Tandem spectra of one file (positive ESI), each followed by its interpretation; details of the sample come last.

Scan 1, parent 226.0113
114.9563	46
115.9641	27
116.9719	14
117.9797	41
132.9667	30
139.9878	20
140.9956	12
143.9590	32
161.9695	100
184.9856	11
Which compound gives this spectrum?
Reads as inorganic or metal-containing ion. Estimated probability 0.80. RT 424 s.

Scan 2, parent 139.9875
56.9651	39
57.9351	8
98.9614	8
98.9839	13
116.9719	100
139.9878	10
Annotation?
Reads as inorganic or metal-containing ion. Estimated probability 0.80. RT 409 s.

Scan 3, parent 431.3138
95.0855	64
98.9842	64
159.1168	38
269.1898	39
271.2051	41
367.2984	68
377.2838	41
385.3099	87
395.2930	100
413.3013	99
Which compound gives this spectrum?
The ion is C27H43O4+. Estimated probability 0.98. RT 407 s.
Ranked candidates for C27H42O4 [M+H]+: 3,7-Dioxo-5alpha-cholestan-26-oic acid, CC(CCCC(C)C1CCC2C3C(=O)CC4CC(=O)CCC4(C)C3CCC12C)C(=O)O, p=0.23 | not listed, p=0.77
Peak formulas, by exact mass: 95.0855: C7H11+ | 159.1168: C12H15+ | 269.1898: C19H25O+ | 271.2051: C19H27O+ | 367.2984: C26H39O+ (loss of CH2O2 + H2O) | 377.2838: C27H37O+ (loss of 3 H2O) | 385.3099: C26H41O2+ (loss of CH2O2)

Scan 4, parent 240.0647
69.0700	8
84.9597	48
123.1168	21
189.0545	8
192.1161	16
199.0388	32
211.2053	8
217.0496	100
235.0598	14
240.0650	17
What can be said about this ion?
Probably not a sample metabolite as such: calcium adduct ion, CaC8H14N3O3+. Estimated probability 0.84. RT 413 s.

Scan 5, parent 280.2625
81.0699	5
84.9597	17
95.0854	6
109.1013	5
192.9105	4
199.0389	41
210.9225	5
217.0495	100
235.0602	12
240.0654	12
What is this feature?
Best ion formula, uncertain: C18H34NO+. Another ion of the same compound would help confirm this. Much of the strong signal is not assigned to this ion. RT 412 s.

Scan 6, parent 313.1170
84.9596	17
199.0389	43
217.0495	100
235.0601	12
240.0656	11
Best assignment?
Formula candidates: C17H17N2O4+, score 0.87. The first would be C17H16N2O4 as [M+H]+. Under C17H17N2O4+: assigned ions: 240.0656 C14H10NO3+, 217.0495 C12H9O4+, 199.0389 C12H7O3+. RT 393 s.

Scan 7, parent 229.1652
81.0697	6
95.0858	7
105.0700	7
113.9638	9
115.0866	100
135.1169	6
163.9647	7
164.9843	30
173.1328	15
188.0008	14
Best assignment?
The ion is C10H21N4O2+. A better scan would help confirm this. Estimated probability 0.97. RT 398 s.
Peak formulas, by exact mass: 81.0697: C6H9+ | 95.0858: C7H11+ | 105.0700: C8H9+ | 115.0866: C5H11N2O+

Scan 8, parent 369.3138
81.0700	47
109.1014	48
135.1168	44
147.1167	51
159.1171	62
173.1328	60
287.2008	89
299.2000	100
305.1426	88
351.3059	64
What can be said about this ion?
Best ion formula, uncertain: C26H41O+. Estimated probability 0.89. RT 398 s.
Ranked candidates: CC(C)C=CC(=O)C1CCC2C3CC=C4CCCCCC4(C)C3CCC12C as [M+H]+, p=0.12 | C=C1C=C2CCC3C(CCC4(C)C(C(=O)CCC(C)C)CCC34)C2(C)CC1 as [M+H]+, p=0.09 | CC(CC1=CCCC1)C1CCC2C3CC=C4CC(O)CCC4C3CCC12C as [M+H]+, p=0.08 | CC#CCCC(C)C1CCC2C3CC=C4CC(O)CCC4(C)C3CCC12C as [M+H]+, p=0.07 | CC(=O)CCCC(C)C1CCC2C3CC=C4CC(O)CCC4(C)C3CCC12C as [M+H-H2O]+, p=0.06 | not listed, p=0.58
Peak formulas, by exact mass: 81.0700: C6H9+ | 109.1014: C8H13+ | 135.1168: C10H15+ | 147.1167: C11H15+ | 159.1171: C12H15+ | 173.1328: C13H17+

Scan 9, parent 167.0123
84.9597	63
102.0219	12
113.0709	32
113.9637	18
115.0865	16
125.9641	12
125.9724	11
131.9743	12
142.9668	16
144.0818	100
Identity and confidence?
Reads as inorganic or metal-containing ion. A better scan would help confirm this. Estimated probability 0.78. RT 423 s.

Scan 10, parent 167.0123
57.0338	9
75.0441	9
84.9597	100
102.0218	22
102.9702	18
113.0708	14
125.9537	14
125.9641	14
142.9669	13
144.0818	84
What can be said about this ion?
Probably not a sample metabolite as such: calcium adduct ion, CaC5H7N2O2+. Estimated probability 0.60. RT 386 s.

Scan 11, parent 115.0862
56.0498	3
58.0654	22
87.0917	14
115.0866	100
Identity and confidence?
Likely formula C5H10N2O ([M+H]+, ion C5H11N2O+). Estimated probability 0.90. RT 388 s.
Ranked candidates for C5H10N2O [M+H]+: 1,3-Dimethyl-2-imidazolidinone, CN1CCN(C)C1=O, p=0.34 | 1-methylpiperazin-2-one, CN1CCNCC1=O, p=0.07 | not listed, p=0.59
Peak formulas, by exact mass: 56.0498: C3H6N+ (loss of C2H5NO) | 58.0654: C3H8N+ (loss of C2H3NO) | 87.0917: C4H11N2+ (loss of CO) | 115.0866: C5H11N2O+ precursor

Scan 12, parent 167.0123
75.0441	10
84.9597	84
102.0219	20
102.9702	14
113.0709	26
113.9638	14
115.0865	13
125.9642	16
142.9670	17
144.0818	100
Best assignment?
Probably not a sample metabolite as such: calcium adduct ion, CaC5H7N2O2+. Estimated probability 0.60. RT 405 s.

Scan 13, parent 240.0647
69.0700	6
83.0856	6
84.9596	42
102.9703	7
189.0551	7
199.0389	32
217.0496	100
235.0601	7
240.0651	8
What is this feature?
Probably not a sample metabolite as such: calcium adduct ion, CaC8H14N3O3+. Estimated probability 0.84. RT 395 s.

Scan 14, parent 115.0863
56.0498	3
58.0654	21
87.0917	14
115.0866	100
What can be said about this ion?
Likely formula C5H10N2O ([M+H]+, ion C5H11N2O+). Estimated probability 0.90. RT 426 s.
Ranked candidates for C5H10N2O [M+H]+: 1,3-Dimethyl-2-imidazolidinone, CN1CCN(C)C1=O, p=0.34 | 1-methylpiperazin-2-one, CN1CCNCC1=O, p=0.07 | not listed, p=0.59
Peak formulas, by exact mass: 56.0498: C3H6N+ (loss of C2H5NO) | 58.0654: C3H8N+ (loss of C2H3NO) | 87.0917: C4H11N2+ (loss of CO) | 115.0866: C5H11N2O+ precursor

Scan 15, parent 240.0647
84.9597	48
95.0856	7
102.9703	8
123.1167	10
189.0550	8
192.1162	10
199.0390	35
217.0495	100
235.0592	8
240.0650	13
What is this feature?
Probably not a sample metabolite as such: calcium adduct ion, CaC8H14N3O3+. Estimated probability 0.84. RT 418 s.

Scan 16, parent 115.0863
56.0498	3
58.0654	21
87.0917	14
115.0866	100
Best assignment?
Likely formula C5H10N2O ([M+H]+, ion C5H11N2O+). Estimated probability 0.90. RT 405 s.
Ranked candidates for C5H10N2O [M+H]+: 1,3-Dimethyl-2-imidazolidinone, CN1CCN(C)C1=O, p=0.34 | 1-methylpiperazin-2-one, CN1CCNCC1=O, p=0.07 | not listed, p=0.59
Peak formulas, by exact mass: 56.0498: C3H6N+ (loss of C2H5NO) | 58.0654: C3H8N+ (loss of C2H3NO) | 87.0917: C4H11N2+ (loss of CO) | 115.0866: C5H11N2O+ precursor

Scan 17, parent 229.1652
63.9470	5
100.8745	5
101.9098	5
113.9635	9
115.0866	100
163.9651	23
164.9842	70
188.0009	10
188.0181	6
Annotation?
The ion is C10H21N4O2+. RT 414 s.

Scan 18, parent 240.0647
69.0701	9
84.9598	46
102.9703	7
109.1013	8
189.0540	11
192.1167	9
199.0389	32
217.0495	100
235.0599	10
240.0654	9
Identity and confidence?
Probably not a sample metabolite as such: calcium adduct ion, CaC8H14N3O3+. Estimated probability 0.84. RT 387 s.

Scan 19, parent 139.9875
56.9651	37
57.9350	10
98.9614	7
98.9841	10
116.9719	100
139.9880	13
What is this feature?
Reads as inorganic or metal-containing ion. Estimated probability 0.80. RT 415 s.

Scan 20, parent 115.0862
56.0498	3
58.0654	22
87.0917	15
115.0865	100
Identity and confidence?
Likely formula C5H10N2O ([M+H]+, ion C5H11N2O+). Estimated probability 0.90. RT 420 s.
Ranked candidates for C5H10N2O [M+H]+: 1,3-Dimethyl-2-imidazolidinone, CN1CCN(C)C1=O, p=0.34 | 1-methylpiperazin-2-one, CN1CCNCC1=O, p=0.07 | not listed, p=0.59
Peak formulas, by exact mass: 56.0498: C3H6N+ (loss of C2H5NO) | 58.0654: C3H8N+ (loss of C2H3NO) | 87.0917: C4H11N2+ (loss of CO) | 115.0865: C5H11N2O+ precursor

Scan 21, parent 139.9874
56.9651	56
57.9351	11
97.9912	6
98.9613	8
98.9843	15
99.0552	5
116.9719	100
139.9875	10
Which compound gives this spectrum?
Reads as inorganic or metal-containing ion. Estimated probability 0.80. RT 403 s.

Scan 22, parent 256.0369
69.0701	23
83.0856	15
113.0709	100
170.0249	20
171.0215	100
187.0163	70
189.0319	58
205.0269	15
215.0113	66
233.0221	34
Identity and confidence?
Fragments with one fitting formula: 113.0709 C5H9N2O+, 69.0701 C5H9+. RT 411 s.

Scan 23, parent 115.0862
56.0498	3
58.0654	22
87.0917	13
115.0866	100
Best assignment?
[M+H]+ of C5H10N2O; best candidate, uncertain: 1,3-Dimethyl-2-imidazolidinone, CN1CCN(C)C1=O. Estimated probability 0.68. RT 399 s.
Ranked candidates for C5H10N2O [M+H]+: 1,3-Dimethyl-2-imidazolidinone, CN1CCN(C)C1=O, p=0.68 | 1-methylpiperazin-2-one, CN1CCNCC1=O, p=0.07 | not listed, p=0.25
Peak formulas, by exact mass: 56.0498: C3H6N+ (loss of C2H5NO) | 58.0654: C3H8N+ (loss of C2H3NO) | 87.0917: C4H11N2+ (loss of CO) | 115.0866: C5H11N2O+ precursor

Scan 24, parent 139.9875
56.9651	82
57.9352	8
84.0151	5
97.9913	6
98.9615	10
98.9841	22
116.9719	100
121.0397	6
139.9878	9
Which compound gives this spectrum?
Reads as inorganic or metal-containing ion. Estimated probability 0.80. RT 390 s.

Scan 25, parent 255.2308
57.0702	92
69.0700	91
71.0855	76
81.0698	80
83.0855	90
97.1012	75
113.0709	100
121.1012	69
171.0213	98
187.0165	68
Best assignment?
The ion is C16H31O2+. Estimated probability 0.99. RT 426 s.
Peak formulas, by exact mass: 57.0702: C4H9+ | 69.0700: C5H9+ | 71.0855: C5H11+ | 81.0698: C6H9+ | 83.0855: C6H11+ | 97.1012: C7H13+ | 121.1012: C9H13+

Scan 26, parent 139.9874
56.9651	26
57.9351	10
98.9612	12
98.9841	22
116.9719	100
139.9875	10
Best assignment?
Reads as inorganic or metal-containing ion. Estimated probability 0.80. RT 421 s.

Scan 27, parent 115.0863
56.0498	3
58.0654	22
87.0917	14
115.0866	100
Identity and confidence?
Likely formula C5H10N2O ([M+H]+, ion C5H11N2O+). Estimated probability 0.90. RT 410 s.
Ranked candidates for C5H10N2O [M+H]+: 1,3-Dimethyl-2-imidazolidinone, CN1CCN(C)C1=O, p=0.34 | 1-methylpiperazin-2-one, CN1CCNCC1=O, p=0.07 | not listed, p=0.59
Peak formulas, by exact mass: 56.0498: C3H6N+ (loss of C2H5NO) | 58.0654: C3H8N+ (loss of C2H3NO) | 87.0917: C4H11N2+ (loss of CO) | 115.0866: C5H11N2O+ precursor

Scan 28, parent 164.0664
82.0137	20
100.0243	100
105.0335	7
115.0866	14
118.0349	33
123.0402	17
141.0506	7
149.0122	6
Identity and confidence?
Probably not a sample metabolite as such: magnesium adduct ion, MgC6H10N3O+. Estimated probability 0.56. RT 411 s.

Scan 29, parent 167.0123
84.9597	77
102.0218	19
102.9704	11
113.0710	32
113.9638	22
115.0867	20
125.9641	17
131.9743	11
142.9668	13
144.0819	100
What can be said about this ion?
Reads as inorganic or metal-containing ion. A better scan would help confirm this. Estimated probability 0.78. RT 411 s.

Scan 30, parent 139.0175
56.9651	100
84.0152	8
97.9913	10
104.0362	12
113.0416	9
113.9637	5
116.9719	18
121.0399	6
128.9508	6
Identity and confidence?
Probably not a sample metabolite as such: calcium adduct ion, CaC4H7N2O+. Estimated probability 0.92. RT 388 s.

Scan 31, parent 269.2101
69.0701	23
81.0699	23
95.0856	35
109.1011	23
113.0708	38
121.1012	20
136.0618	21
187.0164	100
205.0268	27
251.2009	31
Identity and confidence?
The ion is C16H29O3+. Estimated probability 0.98. RT 386 s.
Peak formulas, by exact mass: 69.0701: C5H9+ | 81.0699: C6H9+ | 95.0856: C7H11+ | 109.1011: C8H13+ | 121.1012: C9H13+ | 251.2009: C16H27O2+ (loss of H2O)

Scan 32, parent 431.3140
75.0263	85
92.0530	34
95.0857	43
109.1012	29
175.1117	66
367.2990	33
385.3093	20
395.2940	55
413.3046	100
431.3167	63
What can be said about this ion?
[M+H]+ of C27H42O4; best candidate, uncertain: 3beta-hydroxycholest-5-en-7-one-26-oate, CC(CCCC(C)C1CCC2C3C(=O)C=C4CC(O)CCC4(C)C3CCC12C)C(=O)O. Estimated probability 0.50. RT 413 s.
Ranked candidates for C27H42O4 [M+H]+: 3beta-hydroxycholest-5-en-7-one-26-oate, CC(CCCC(C)C1CCC2C3C(=O)C=C4CC(O)CCC4(C)C3CCC12C)C(=O)O, p=0.50 | CC(CCCC(C)C1CCC2C3CCC4CC(=O)C=C(O)C4(C)C3CCC12C)C(=O)O, p=0.04 | not listed, p=0.46
Peak formulas, by exact mass: 95.0857: C7H11+ | 109.1012: C8H13+ | 175.1117: C12H15O+ | 367.2990: C26H39O+ (loss of CH2O2 + H2O) | 385.3093: C26H41O2+ (loss of CH2O2) | 395.2940: C27H39O2+ (loss of 2 H2O) | 413.3046: C27H41O3+ (loss of H2O) | 431.3167: C27H43O4+ precursor

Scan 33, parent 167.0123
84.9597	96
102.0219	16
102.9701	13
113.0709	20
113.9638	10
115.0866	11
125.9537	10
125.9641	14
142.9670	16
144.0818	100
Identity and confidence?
Probably not a sample metabolite as such: calcium adduct ion, CaC5H7N2O2+. Estimated probability 0.60. RT 391 s.

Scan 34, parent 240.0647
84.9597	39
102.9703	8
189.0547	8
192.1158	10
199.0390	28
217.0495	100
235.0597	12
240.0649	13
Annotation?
Probably not a sample metabolite as such: calcium adduct ion, CaC8H14N3O3+. Estimated probability 0.84. RT 424 s.

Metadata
Organism or sample type: Felis chaus
Instrument: Q Exactive
Material: feces
Extract: 50% methanol
Method: LC-MS/MS, Q Exactive, DDA
Dataset: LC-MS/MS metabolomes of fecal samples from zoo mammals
